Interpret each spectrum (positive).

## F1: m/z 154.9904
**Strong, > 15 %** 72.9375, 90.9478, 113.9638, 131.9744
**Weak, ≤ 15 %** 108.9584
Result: Reads as inorganic or metal-containing ion. Confidence 0.80. It comes off at 4.8 min.

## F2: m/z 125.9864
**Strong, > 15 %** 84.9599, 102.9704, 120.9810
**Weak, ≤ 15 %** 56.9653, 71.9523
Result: Likely calcium adduct ion: CaC3H4NO2+. Confidence 0.65. It comes off at 4.8 min.

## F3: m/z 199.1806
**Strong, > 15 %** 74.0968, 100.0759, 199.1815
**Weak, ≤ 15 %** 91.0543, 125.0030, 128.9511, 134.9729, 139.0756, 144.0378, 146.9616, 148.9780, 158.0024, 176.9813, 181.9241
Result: Likely formula C11H22N2O ([M+H]+, ion C11H23N2O+). Class: Organic carbonic acids and derivatives. This scan alone may not settle the call. Confidence 0.90. It comes off at 4.8 min.
Annotated peaks: 199.1815 = C11H23N2O+ precursor; 100.0759 = C5H10NO+ loss of C6H13N; 91.0543 = C7H7+ loss of C4H16N2O; 74.0968 = C4H12N+ loss of C7H11NO
Possible structures for C11H22N2O [M+H]+ (probability): 3-cyclohexyl-1,1-diethylurea, CCN(CC)C(=O)NC1CCCCC1, p=38%; 3-(cyclopentylmethyl)-1,1-diethylurea, CCN(CC)C(=O)NCC1CCCC1, p=6%; other, p=56%

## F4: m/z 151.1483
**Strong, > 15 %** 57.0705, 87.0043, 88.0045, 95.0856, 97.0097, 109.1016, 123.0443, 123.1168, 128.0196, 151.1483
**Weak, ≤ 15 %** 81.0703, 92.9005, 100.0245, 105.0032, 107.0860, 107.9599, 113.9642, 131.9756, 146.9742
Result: Best ion formula, uncertain: C11H19+. This spectrum alone may not be enough to confirm it. Confidence 0.84. It comes off at 4.8 min.
Annotated peaks: 151.1483 = C11H19+ precursor; 123.1168 = C9H15+ loss of C2H4; 109.1016 = C8H13+ loss of C3H6; 107.0860 = C8H11+ loss of C3H8; 95.0856 = C7H11+ loss of C4H8; 81.0703 = C6H9+ loss of C5H10; 57.0705 = C4H9+ loss of C7H10

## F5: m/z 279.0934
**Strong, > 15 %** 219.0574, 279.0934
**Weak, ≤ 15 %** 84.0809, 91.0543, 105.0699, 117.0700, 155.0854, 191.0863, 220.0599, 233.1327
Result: Best ion formula, uncertain: C18H16OP+. It comes off at 4.8 min.

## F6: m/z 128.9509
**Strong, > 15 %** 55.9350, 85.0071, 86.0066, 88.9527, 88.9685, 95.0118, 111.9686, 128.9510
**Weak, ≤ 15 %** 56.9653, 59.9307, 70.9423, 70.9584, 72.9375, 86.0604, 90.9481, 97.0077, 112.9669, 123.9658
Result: Reads as inorganic or metal-containing ion. Confidence 0.80. It comes off at 4.8 min.

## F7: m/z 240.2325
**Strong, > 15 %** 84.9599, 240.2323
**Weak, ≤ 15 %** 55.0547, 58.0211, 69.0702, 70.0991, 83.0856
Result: Best ion formula, uncertain: C15H30NO+. It comes off at 4.9 min.

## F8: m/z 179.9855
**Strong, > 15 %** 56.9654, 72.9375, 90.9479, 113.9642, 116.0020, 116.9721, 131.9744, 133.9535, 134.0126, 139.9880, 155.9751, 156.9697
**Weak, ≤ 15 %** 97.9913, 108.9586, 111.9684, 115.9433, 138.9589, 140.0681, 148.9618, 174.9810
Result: Likely iron adduct ion: FeC5H6N3O+. Confidence 0.94. It comes off at 4.9 min.

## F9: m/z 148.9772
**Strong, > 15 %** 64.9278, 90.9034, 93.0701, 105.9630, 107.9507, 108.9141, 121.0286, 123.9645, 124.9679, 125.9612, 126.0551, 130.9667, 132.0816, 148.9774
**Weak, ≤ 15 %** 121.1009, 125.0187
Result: Reads as inorganic or metal-containing ion. Confidence 0.80. It comes off at 4.9 min.

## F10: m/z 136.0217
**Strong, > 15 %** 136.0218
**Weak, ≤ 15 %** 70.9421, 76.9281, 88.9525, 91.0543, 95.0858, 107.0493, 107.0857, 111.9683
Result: Best ion formula, uncertain: C7H6NS+. This scan alone may not settle the call. It comes off at 4.9 min.

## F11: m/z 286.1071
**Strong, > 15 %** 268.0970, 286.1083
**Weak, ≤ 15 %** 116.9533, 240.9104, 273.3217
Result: [M+H]+ of C16H15NO4; best candidate, uncertain: Coumarin 343, O=C(O)c1cc2cc3c4c(c2oc1=O)CCCN4CCC3. Confidence 0.51. It comes off at 5.0 min.
Annotated peaks: 286.1083 = C16H16NO4+ precursor; 268.0970 = C16H14NO3+ loss of H2O
Possible structures for C16H15NO4 [M+H]+ (probability): Coumarin 343, O=C(O)c1cc2cc3c4c(c2oc1=O)CCCN4CCC3, p=51%; other, p=49%

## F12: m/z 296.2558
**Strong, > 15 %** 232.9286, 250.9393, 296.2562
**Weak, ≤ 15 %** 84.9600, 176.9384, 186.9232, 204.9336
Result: Reads as inorganic or metal-containing ion. Confidence 0.80. It comes off at 5.0 min.

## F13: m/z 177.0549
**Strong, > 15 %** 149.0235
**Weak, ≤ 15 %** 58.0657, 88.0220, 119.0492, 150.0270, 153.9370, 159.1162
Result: Composition C10H9O3+; not identified further. This scan alone may not settle the call. Confidence 0.97. It comes off at 5.0 min.
Annotated peaks: 149.0235 = C8H5O3+ loss of C2H4; 119.0492 = C8H7O+ loss of C2H2O2
Possible structures for C10H10O4 [M+H-H2O]+ (probability): Monoethyl phthalate, CCOC(=O)c1ccccc1C(=O)O, p=26%; other, p=74%

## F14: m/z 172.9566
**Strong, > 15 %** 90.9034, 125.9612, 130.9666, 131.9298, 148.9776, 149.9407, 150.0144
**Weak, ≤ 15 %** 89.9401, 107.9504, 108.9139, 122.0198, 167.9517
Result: Reads as inorganic or metal-containing ion. Confidence 0.80. It comes off at 5.0 min.

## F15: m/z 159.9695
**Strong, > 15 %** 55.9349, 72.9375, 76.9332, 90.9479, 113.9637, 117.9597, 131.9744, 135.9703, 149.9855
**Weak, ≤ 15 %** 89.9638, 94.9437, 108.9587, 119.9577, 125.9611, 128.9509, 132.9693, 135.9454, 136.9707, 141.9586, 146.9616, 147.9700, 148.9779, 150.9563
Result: Reads as inorganic or metal-containing ion. Confidence 0.80. It comes off at 5.1 min.

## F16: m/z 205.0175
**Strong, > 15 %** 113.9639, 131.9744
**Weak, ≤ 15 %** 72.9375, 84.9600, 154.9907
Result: Reads as inorganic or metal-containing ion. Confidence 0.80. It comes off at 5.1 min.

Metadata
MS platform: Q Exactive
Sample: run type: standard; method: C18 reverse phase, positive ESI, Q Exactive; material: bile acid standard mix
Dataset: ONR Primary Bile acids
